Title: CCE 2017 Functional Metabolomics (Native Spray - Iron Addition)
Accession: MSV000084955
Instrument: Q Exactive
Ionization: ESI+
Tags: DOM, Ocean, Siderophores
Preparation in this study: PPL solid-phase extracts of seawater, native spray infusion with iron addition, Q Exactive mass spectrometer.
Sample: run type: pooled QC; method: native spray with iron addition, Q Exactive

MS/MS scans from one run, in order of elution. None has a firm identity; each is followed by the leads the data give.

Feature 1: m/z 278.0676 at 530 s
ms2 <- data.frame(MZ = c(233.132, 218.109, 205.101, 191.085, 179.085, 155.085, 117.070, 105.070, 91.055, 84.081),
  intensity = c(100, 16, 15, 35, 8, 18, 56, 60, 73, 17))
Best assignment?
Not annotated.

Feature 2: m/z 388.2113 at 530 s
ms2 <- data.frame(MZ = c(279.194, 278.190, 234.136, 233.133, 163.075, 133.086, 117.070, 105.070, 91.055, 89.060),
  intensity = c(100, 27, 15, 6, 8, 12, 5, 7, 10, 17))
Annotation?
Tentative composition C22H30NO5+. This scan alone may not settle the call.

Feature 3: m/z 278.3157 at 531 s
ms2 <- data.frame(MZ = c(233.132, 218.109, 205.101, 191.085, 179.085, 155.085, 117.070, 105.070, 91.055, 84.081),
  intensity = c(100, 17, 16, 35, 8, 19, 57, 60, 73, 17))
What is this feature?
No annotation.

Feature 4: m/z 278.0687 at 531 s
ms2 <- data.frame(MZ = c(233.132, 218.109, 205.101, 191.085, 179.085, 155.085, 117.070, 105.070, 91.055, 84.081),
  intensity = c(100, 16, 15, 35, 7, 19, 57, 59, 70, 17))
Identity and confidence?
No annotation.

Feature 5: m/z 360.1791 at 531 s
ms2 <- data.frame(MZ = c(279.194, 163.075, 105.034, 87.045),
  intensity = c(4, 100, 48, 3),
  ann = c(NA, "C10H11O2+", "C7H5O+", NA))
Best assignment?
[M+NH4]+ of C20H22O5; best candidate, uncertain: Di(propylene glycol) dibenzoate, CC(COCC(C)OC(=O)c1ccccc1)OC(=O)c1ccccc1. Likely class: Benzene and substituted derivatives.
Possible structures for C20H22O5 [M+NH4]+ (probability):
Di(propylene glycol) dibenzoate, CC(COCC(C)OC(=O)c1ccccc1)OC(=O)c1ccccc1 0.50
2-(2-benzoyloxypropoxy)propyl benzoate, CC(COC(=O)c1ccccc1)OCC(C)OC(=O)c1ccccc1 0.20
2-(1-benzoyloxypropan-2-yloxy)propyl benzoate, CC(COC(=O)c1ccccc1)OC(C)COC(=O)c1ccccc1 0.11
3-(3-benzoyloxypropoxy)propyl benzoate, O=C(OCCCOCCCOC(=O)c1ccccc1)c1ccccc1 0.05
not listed 0.14

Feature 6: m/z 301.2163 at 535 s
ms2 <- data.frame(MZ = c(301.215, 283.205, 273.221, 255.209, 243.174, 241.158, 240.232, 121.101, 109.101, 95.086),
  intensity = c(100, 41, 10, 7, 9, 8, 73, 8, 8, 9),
  ann = c("C20H29O2+ precursor", "C20H27O+ (H2O lost)", "C19H29O+ (CO lost)", NA, "C17H23O+ (C3H6O lost)", NA, NA, "C9H13+", "C8H13+", "C7H11+"))
What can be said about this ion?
Ion formula C20H29O2+; adduct and structure open.

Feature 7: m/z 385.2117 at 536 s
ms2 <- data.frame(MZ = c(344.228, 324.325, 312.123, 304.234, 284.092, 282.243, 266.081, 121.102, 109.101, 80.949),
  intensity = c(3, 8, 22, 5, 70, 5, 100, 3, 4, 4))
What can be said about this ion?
Formula candidates: C22H29N2O4+ 0.30.

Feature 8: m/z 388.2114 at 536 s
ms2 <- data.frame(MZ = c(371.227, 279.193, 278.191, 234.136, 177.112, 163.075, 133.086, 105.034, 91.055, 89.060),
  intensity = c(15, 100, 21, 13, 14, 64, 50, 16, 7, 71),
  ann = c(NA, NA, "C20H24N+", NA, NA, "C10H11O2+", NA, "C7H5O+", "C7H7+", NA))
Which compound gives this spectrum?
Tentative composition C22H30NO5+. The call may need more than this one scan.

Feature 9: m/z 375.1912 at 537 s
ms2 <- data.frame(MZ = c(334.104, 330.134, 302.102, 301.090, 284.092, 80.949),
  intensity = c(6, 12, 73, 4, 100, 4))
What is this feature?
Tentative composition C20H27N2O5+. Much of the strong signal is not assigned to this ion.

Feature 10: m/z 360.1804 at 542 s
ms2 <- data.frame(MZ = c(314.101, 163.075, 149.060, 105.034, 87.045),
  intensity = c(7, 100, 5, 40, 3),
  ann = c(NA, "C10H11O2+", "C9H9O2+", "C7H5O+", NA))
What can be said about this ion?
[M+NH4]+ of C20H22O5; best candidate, uncertain: Di(propylene glycol) dibenzoate, CC(COCC(C)OC(=O)c1ccccc1)OC(=O)c1ccccc1. Likely class: Benzene and substituted derivatives.
Possible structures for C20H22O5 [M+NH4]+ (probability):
Di(propylene glycol) dibenzoate, CC(COCC(C)OC(=O)c1ccccc1)OC(=O)c1ccccc1 0.61
2-(2-benzoyloxypropoxy)propyl benzoate, CC(COC(=O)c1ccccc1)OCC(C)OC(=O)c1ccccc1 0.14
2-(1-benzoyloxypropan-2-yloxy)propyl benzoate, CC(COC(=O)c1ccccc1)OC(C)COC(=O)c1ccccc1 0.06
3-(3-benzoyloxypropoxy)propyl benzoate, O=C(OCCCOCCCOC(=O)c1ccccc1)c1ccccc1 0.04
not listed 0.15

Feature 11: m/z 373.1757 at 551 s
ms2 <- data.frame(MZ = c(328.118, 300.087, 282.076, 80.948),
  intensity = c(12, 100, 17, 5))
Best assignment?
Neutral losses: C2H7N to 328.118. Formula candidates: C20H25N2O5+ 0.78. Top candidate: [M+H]+ of C20H24N2O5. Assuming C20H25N2O5+: main product ions: 328.118 C18H18NO5+, 300.087 C16H14NO5+.

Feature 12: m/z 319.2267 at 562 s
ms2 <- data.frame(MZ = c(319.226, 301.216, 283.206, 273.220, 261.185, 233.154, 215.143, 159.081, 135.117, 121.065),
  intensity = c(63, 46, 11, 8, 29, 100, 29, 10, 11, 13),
  ann = c("C20H31O3+ precursor", NA, "C20H27O+ (2 H2O lost)", NA, "C17H25O2+ (C3H6O lost)", "C15H21O2+ (C5H10O lost)", "C15H19O+", "C11H11O+", "C10H15+", "C8H9O+"))
Which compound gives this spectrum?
Ion formula C20H31O3+; adduct and structure open. This scan alone may not settle the call.

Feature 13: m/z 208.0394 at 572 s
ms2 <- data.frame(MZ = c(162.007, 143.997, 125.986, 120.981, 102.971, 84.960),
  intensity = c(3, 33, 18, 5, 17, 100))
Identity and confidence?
Probably not a sample metabolite as such: calcium adduct ion, CaC7H10N3O2+.

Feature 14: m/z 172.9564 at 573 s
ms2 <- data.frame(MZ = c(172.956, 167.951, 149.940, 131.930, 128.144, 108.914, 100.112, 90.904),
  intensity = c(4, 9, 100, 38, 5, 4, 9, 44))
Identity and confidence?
Reads as inorganic or metal-containing ion.

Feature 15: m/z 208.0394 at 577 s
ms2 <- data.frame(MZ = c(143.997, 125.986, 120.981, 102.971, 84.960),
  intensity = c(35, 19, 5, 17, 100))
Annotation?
Probably not a sample metabolite as such: calcium adduct ion, CaC7H10N3O2+.
